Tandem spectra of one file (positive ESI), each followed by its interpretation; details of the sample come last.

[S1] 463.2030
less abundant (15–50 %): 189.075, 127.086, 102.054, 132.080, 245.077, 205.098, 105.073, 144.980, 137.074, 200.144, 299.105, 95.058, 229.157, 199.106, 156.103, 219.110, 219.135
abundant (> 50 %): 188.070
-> Small ions: 156.103 C8H14NO2+, 102.054 C4H8NO2+. Observed at 2.1 min.

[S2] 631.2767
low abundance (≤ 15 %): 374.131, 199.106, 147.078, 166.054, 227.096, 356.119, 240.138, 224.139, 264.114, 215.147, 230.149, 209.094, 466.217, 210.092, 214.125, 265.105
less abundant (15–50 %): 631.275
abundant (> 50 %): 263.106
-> Likely formula C26H42N6O10S ([M+H]+, ion C26H43N6O10S+). A better scan would help confirm this. Observed at 2.3 min.
Structure candidates for C26H42N6O10S [M+H]+, most likely first: 0.17 CS(=O)CCC(NC(=O)C1CCCN1C(=O)C(CCC(=O)O)NC(=O)C(CCCCN)NC(=O)C1CCC(=O)N1)C(=O)O (in silico) | 0.83 not listed

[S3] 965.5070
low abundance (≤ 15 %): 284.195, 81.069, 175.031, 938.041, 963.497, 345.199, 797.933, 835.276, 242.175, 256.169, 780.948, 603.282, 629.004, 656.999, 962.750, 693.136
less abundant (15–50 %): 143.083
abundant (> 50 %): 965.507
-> Ion formula probably C48H78NaO18+. Observed at 5.5 min.

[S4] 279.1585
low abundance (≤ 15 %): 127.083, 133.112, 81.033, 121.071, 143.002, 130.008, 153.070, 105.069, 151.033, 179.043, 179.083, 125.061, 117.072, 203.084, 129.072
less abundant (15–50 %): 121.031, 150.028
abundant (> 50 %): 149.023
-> Fragment formulas: 149.023 C8H5O3+, 81.033 C5H5O+. Likely formula C16H22O4 ([M+H]+, ion C16H23O4+). Some main peaks are unassigned, so the spectrum may be mixed. Observed at 7.4 min.

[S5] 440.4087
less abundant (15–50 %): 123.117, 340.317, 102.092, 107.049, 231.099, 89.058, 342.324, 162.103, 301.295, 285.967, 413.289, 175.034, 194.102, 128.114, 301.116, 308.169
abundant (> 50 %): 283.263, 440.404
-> Ion formula probably C27H54NO3+. A better scan would help confirm this. Observed at 7.8 min.

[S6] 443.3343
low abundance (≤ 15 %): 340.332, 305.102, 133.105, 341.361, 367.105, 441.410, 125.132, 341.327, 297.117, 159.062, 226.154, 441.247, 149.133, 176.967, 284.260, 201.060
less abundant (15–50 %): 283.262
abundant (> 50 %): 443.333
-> Small ions: 149.133 C11H17+, 125.132 C9H17+. Observed at 7.9 min.

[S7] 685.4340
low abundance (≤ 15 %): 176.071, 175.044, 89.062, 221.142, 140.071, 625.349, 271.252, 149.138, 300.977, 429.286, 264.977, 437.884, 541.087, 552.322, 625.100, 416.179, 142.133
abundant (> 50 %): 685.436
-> Ion formula probably C42H63NaO4P+. This ion alone may not settle the call. Observed at 8.3 min.

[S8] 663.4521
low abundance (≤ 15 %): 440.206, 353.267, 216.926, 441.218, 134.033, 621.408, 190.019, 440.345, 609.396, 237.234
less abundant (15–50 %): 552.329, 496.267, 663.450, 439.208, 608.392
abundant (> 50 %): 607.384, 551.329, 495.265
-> Neutral losses: C4H8 to 607.384. Tentatively Tris(2,4-di-tert-butylphenyl)phosphate, CC(C)(C)c1ccc(OP(=O)(Oc2ccc(C(C)(C)C)cc2C(C)(C)C)Oc2ccc(C(C)(C)C)cc2C(C)(C)C)c(C(C)(C)C)c1 or a related isomer (C42H63O4P, [M+H]+). A better scan would help confirm this. Observed at 8.5 min.
Structure candidates for C42H63O4P [M+H]+, most likely first: 0.47 Tris(2,4-di-tert-butylphenyl)phosphate, CC(C)(C)c1ccc(OP(=O)(Oc2ccc(C(C)(C)C)cc2C(C)(C)C)Oc2ccc(C(C)(C)C)cc2C(C)(C)C)c(C(C)(C)C)c1 | 0.06 tris(2,6-ditert-butylphenyl) phosphate, CC(C)(C)c1cccc(C(C)(C)C)c1OP(=O)(Oc1c(C(C)(C)C)cccc1C(C)(C)C)Oc1c(C(C)(C)C)cccc1C(C)(C)C | 0.03 tris(2,5-ditert-butylphenyl) phosphate, CC(C)(C)c1ccc(C(C)(C)C)c(OP(=O)(Oc2cc(C(C)(C)C)ccc2C(C)(C)C)Oc2cc(C(C)(C)C)ccc2C(C)(C)C)c1 | 0.44 not listed

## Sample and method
Organism listed for the study: Homo sapiens
Acquired on: maXis
Preparation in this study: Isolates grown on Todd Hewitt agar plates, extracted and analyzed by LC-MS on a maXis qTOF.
Medium: Todd Hewitt agar
Material: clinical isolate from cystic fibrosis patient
Dataset: CF Strains Todd Hewitt Agar
